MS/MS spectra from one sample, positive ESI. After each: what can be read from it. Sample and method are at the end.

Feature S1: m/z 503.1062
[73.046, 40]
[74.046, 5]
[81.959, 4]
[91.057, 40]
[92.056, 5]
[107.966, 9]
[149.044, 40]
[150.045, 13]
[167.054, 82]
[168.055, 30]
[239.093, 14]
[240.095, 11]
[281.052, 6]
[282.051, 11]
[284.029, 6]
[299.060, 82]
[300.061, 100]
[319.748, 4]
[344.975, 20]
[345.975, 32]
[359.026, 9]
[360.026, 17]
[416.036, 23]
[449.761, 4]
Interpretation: Likely siloxane background ion. Confidence 0.95. Elutes at 5.1 min.

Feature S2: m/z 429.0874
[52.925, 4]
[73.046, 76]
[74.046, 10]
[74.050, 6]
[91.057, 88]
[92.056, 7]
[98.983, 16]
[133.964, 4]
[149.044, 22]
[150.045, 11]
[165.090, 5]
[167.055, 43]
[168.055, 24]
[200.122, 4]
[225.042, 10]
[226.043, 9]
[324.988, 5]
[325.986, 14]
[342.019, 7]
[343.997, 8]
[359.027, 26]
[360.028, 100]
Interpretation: Likely siloxane background ion. This scan alone may not settle the call. Confidence 0.93. Elutes at 5.1 min.

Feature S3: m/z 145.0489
[53.038, 24] (C4H5+ loss of C2H4O4)
[55.017, 18] (C3H3O+ loss of C3H6O3)
[56.964, 53]
[57.033, 14] (C3H5O+ loss of C3H4O3)
[69.033, 6] (C4H5O+ loss of C2H4O3)
[71.012, 8] (C3H3O2+ loss of C3H6O2)
[71.048, 33] (C4H7O+ loss of C2H2O3)
[81.033, 11] (C5H5O+ loss of CH2O2 + H2O)
[83.012, 27] (C4H3O2+ loss of C2H6O2)
[84.959, 100]
[85.028, 10] (C4H5O2+ loss of C2H4O2)
[88.075, 4]
[91.053, 5]
[98.986, 9]
[99.043, 64] (C5H7O2+ loss of CH2O2)
[101.023, 5] (C4H5O3+ loss of C2H4O)
[102.969, 12]
[105.069, 5]
[115.053, 6]
[116.965, 4]
[116.996, 8]
[117.069, 8]
[127.038, 11] (C6H7O3+ loss of H2O)
[130.077, 3]
[130.981, 14]
[135.007, 3]
[145.049, 5] (precursor)
Interpretation: The ion is C6H9O4+. Confidence 0.99. Elutes at 5.1 min.

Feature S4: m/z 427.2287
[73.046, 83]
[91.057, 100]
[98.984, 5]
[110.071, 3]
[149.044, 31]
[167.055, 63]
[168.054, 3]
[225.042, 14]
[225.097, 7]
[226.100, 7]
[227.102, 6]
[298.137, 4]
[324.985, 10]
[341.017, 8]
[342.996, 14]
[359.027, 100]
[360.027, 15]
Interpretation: Likely siloxane background ion. Confidence 0.95. Elutes at 5.1 min.

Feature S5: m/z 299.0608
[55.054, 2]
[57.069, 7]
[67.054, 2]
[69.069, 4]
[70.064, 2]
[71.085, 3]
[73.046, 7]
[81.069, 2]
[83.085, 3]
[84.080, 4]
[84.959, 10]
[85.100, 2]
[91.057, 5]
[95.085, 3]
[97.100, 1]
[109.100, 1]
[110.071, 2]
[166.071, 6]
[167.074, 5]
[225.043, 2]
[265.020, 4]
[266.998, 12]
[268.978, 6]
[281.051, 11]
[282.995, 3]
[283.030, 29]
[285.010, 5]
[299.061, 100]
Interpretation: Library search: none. No formula scored well. Low-mass fragments fit 110.071 C5H8N3+, 95.085 C7H11+, 85.100 C6H13+, 84.080 C5H10N+, 83.085 C6H11+, 81.069 C6H9+, 71.085 C5H11+, 70.064 C4H8N+, 69.069 C5H9+, 67.054 C5H7+, 57.069 C4H9+, 55.054 C4H7+. Elutes at 5.1 min.

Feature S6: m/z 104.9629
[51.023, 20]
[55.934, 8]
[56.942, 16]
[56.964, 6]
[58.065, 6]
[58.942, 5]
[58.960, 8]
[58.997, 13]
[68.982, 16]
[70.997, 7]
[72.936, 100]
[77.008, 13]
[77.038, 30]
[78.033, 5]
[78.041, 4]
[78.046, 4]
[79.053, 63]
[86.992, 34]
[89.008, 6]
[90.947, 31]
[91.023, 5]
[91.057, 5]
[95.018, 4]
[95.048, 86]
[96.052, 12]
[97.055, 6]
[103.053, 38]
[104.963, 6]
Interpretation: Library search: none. No formula scored well. Neutral losses: CH4O to 72.936. Elutes at 5.1 min.

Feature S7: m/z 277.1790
[55.054, 3]
[56.965, 3]
[57.069, 34] (C4H9+)
[60.044, 7]
[67.053, 6] (C5H7+)
[69.069, 4]
[79.054, 3]
[81.069, 5] (C6H9+)
[84.080, 5]
[93.069, 6] (C7H9+)
[95.084, 4]
[107.085, 4]
[121.100, 3]
[129.102, 5]
[135.115, 4]
[158.927, 5]
[176.936, 4]
[179.106, 24] (C11H15O2+ loss of C6H10O)
[204.933, 3]
[219.137, 4]
[235.168, 100] (C15H23O2+ loss of C2H2O)
[235.195, 5]
[277.179, 43] (precursor)
Interpretation: Likely formula C17H24O3 ([M+H]+, ion C17H25O3+). Confidence 0.78. Elutes at 5.1 min.
Structure candidates for C17H24O3 [M+H]+, most likely first: (2,6-ditert-butyl-4-formylphenyl) acetate, CC(=O)Oc1c(C(C)(C)C)cc(C=O)cc1C(C)(C)C, p=0.28; (2,4-ditert-butyl-6-formylphenyl) acetate, CC(=O)Oc1c(C=O)cc(C(C)(C)C)cc1C(C)(C)C, p=0.05; (3,6-ditert-butyl-2-formylphenyl) acetate, CC(=O)Oc1c(C(C)(C)C)ccc(C(C)(C)C)c1C=O, p=0.03; CC(=O)OC=C1C=C(C(C)(C)C)C(=O)C(C(C)(C)C)=C1, p=0.03; other, p=0.61

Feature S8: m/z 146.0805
[51.940, 16]
[55.054, 22] (C4H7+ loss of C2H5NO3)
[55.934, 14]
[56.049, 30] (C3H6N+ loss of C3H6O3)
[56.964, 24]
[58.995, 15]
[67.054, 13] (C5H7+ loss of CH5NO3)
[70.064, 28] (C4H8N+ loss of C2H4O3)
[72.044, 15] (C3H6NO+ loss of C3H6O2)
[72.052, 13]
[80.049, 14] (C5H6N+ loss of CH6O3)
[81.033, 31] (C5H5O+ loss of CH7NO2)
[82.064, 54] (C5H8N+ loss of CH2O2 + H2O)
[83.048, 27] (C5H7O+ loss of CH5NO2)
[84.044, 22] (C4H6NO+ loss of C2H6O2)
[84.959, 21]
[86.059, 21] (C4H8NO+ loss of C2H4O2)
[91.053, 50]
[100.021, 17]
[100.046, 25]
[100.075, 79] (C5H10NO+ loss of CH2O2)
[100.111, 24]
[110.059, 15] (C6H8NO+ loss of 2 H2O)
[117.056, 20]
[118.064, 100]
[128.049, 15]
[128.070, 34] (C6H10NO2+ loss of H2O)
[146.080, 30] (precursor)
Interpretation: Best ion formula, uncertain: C6H12NO3+. Confidence 0.51. Elutes at 5.2 min.

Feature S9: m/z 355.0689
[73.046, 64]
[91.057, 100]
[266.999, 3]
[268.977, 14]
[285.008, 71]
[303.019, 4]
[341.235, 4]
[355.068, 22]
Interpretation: Likely siloxane background ion. Confidence 0.95. Elutes at 5.1 min.

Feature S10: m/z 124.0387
[51.023, 4] (C4H3+ loss of C2H3NO2)
[53.038, 11] (C4H5+ loss of C2HNO2)
[55.029, 4]
[55.054, 3]
[56.049, 7]
[59.930, 20]
[59.940, 7]
[67.028, 3]
[67.054, 3]
[68.049, 20] (C4H6N+ loss of C2O2)
[68.057, 4]
[69.044, 4]
[78.008, 3]
[78.033, 15] (C5H4N+ loss of CH2O2)
[79.036, 4]
[79.054, 7]
[80.049, 36] (C5H6N+ loss of CO2)
[81.052, 49]
[82.064, 6]
[94.028, 5] (C5H4NO+ loss of CH2O)
[95.049, 5]
[96.044, 87] (C5H6NO+ loss of CO)
[96.080, 11]
[97.047, 12]
[106.064, 4]
[109.051, 4]
[112.038, 83]
[124.038, 100] (precursor)
Interpretation: Likely formula C6H5NO2 ([M+H]+, ion C6H6NO2+). Confidence 0.80. Elutes at 5.1 min.

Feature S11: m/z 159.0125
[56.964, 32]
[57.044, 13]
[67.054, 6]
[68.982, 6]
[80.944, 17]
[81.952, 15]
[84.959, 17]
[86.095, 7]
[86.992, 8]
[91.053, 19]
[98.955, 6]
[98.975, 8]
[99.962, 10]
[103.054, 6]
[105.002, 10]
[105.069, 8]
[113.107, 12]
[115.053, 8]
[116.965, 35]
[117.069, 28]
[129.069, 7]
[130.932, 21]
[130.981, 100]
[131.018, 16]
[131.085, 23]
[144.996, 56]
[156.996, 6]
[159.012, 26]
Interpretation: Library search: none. No formula scored well. Neutral losses: CO to 131.018, C2H4 to 130.981, C3H6 to 116.965. Elutes at 5.2 min.

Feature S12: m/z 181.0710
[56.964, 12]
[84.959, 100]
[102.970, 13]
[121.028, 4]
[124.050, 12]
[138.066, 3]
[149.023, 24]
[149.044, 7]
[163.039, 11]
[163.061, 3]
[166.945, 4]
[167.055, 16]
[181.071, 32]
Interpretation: Best ion formula, uncertain: C7H9N4O2+. This scan alone may not settle the call. Some main peaks are unassigned, so the spectrum may be mixed. Elutes at 5.1 min.

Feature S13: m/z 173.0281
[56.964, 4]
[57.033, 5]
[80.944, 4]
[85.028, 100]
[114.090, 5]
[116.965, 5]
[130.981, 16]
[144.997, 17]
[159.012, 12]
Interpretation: Likely inorganic or metal-containing ion. This scan alone may not settle the call. Confidence 0.78. Elutes at 5.1 min.

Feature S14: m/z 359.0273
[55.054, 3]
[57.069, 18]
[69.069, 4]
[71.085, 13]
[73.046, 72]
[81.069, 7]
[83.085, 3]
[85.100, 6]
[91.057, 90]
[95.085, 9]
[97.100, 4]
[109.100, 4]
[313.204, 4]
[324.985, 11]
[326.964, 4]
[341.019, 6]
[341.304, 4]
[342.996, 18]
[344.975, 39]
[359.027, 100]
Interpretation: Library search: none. No formula scored well. Low-mass fragments fit 95.085 C7H11+, 85.100 C6H13+, 81.069 C6H9+, 71.085 C5H11+, 57.069 C4H9+. Elutes at 5.1 min.

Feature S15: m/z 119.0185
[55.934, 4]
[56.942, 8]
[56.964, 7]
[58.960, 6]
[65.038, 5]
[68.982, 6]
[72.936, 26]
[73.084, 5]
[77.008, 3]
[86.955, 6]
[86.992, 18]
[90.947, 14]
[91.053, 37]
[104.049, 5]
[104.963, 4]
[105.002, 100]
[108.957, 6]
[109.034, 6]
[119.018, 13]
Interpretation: Probably not a sample metabolite as such: magnesium adduct ion, MgC2H7O4+. Confidence 0.87. Elutes at 5.1 min.

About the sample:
Organism or sample type: Homo sapiens
MS platform: Orbitrap Fusion Lumos
Study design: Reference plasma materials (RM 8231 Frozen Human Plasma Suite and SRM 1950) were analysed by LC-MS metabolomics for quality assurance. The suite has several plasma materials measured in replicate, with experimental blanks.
Extract: cold ethanol protein precipitation
Material: plasma (NIST RM 8231 suite)
Method: C18 HSS T3, positive mode
Group: suite 3 material B
Dataset: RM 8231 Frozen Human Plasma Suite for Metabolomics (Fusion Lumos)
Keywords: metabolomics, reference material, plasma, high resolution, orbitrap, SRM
